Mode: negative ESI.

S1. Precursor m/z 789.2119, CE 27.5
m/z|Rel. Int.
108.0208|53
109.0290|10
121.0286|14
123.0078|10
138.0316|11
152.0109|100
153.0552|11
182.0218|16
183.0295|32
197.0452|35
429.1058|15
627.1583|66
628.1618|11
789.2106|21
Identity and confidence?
Mass differences fit C6H10O5 to 627.1583. Small ions: 108.0208 C4H2N3O-. Formula: undetermined. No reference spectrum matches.

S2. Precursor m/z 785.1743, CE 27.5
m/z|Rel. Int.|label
61.9872|1|
121.0287|100|C7H5O2-
122.0320|3|
165.0188|2|
181.0656|2|
191.0346|2|
209.0455|69|C10H9O5-
210.0490|3|
225.0557|2|
313.0727|4|C17H13O6-
357.0628|1|
401.0887|11|C20H17O9-
402.0899|1|
785.1759|1|C40H33O17- (precursor)
Annotation?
[M-H]- of C40H34O17; best candidate, uncertain: O=C(O)c1ccc(C(=O)OCCOC(=O)c2ccc(C(=O)OCCOC(=O)c3ccc(C(=O)OCCOC(=O)c4ccc(C(=O)OCCO)cc4)cc3)cc2)cc1.
Possible structures for C40H34O17 [M-H]- (probability): O=C(O)c1ccc(C(=O)OCCOC(=O)c2ccc(C(=O)OCCOC(=O)c3ccc(C(=O)OCCOC(=O)c4ccc(C(=O)OCCO)cc4)cc3)cc2)cc1: 67% | other: 33%

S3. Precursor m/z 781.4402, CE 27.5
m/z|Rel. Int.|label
59.0126|16|
71.0127|5|
97.0285|6|
99.0078|9|
163.1123|8|C11H15O-
181.1230|18|C11H17O2-
207.1025|49|C12H15O3-
225.1133|100|C12H17O4-
226.1165|5|
243.1241|12|C12H19O5-
277.2178|89|C18H29O2-
278.2214|6|
461.2041|39|C21H33O11-
721.4182|29|C39H61O12- loss of C2H4O2
Which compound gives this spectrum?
Tentative composition C41H65O14-.

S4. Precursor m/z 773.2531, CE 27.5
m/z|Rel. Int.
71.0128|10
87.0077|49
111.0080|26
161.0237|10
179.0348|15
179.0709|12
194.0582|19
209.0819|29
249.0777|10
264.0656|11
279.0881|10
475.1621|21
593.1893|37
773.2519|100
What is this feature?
Mass differences fit C6H12O6 to 593.1893. Formula: undetermined. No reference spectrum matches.

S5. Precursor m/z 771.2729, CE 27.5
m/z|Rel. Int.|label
71.0127|4|
85.0283|4|
108.0207|62|
109.0288|26|C6H5O2-
152.0109|77|C7H4O4-•
153.0188|34|C7H5O4-
165.0188|4|
177.0189|31|C9H5O4-
315.0728|100|C13H15O9-
316.0759|7|
339.0726|38|C15H15O9-
383.0626|39|C16H15O11-
401.0732|22|C16H17O12-
771.2735|18|C35H47O19- (precursor)
Identity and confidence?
Tentative composition C35H47O19-.

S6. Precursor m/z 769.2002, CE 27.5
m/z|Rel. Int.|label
117.0337|19|C8H5O-
149.0238|9|C8H5O3-
173.0239|8|
223.0610|9|C11H11O5-
305.0461|8|
306.0531|6|
307.0614|10|C18H11O5-
335.0567|46|C19H11O6-
365.0671|8|C20H13O7-
425.0885|73|C22H17O9-
426.0918|8|
455.0992|13|C23H19O10-
545.1311|100|C26H25O13-
546.1348|14|
Identity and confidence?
Tentatively COc1cc(C=CC(=O)OC2C(c3c(O)c(C4OC(CO)C(O)C(O)C4O)c(O)c4c(=O)cc(-c5ccc(O)cc5)oc34)OCC(O)C2O)cc(OC)c1O or a related isomer (C37H38O18, [M-H]-). Likely class: Flavonoids.
Possible structures for C37H38O18 [M-H]- (probability): COc1cc(C=CC(=O)OC2C(c3c(O)c(C4OC(CO)C(O)C(O)C4O)c(O)c4c(=O)cc(-c5ccc(O)cc5)oc34)OCC(O)C2O)cc(OC)c1O: 6% | COc1cc(C=CC(=O)OC2C(c3c(O)c(C4OCC(O)C(O)C4O)c(O)c4c(=O)cc(-c5ccc(O)cc5)oc34)OC(CO)C(O)C2O)cc(OC)c1O: 5% | other: 89%

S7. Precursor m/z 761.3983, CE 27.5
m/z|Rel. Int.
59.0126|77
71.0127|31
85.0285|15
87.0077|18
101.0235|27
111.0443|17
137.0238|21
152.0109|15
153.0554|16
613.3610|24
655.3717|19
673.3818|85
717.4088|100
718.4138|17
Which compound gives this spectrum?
Mass differences fit CO2 to 717.4088. Formula: undetermined. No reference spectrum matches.

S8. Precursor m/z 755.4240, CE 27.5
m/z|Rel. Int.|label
57.0334|8|
59.0127|10|
71.0127|6|
101.0234|7|
165.1280|12|C11H17O-
183.1387|85|C11H19O2-
195.1387|10|C12H19O2-
221.1548|5|C14H21O2-
227.1287|5|C12H19O4-
253.0933|8|C9H17O8-
291.1974|17|C18H27O3-
309.2076|20|C18H29O4-
449.1615|11|
755.4242|100|C39H63O14- (precursor)
Which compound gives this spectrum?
Tentative composition C39H63O14-.

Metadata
Organism listed for the study: Ormosia hosiei
Acquired on: Q Exactive
Project: Reference metabolome of Ormosia hosiei, several tissues, redundant spectra removed
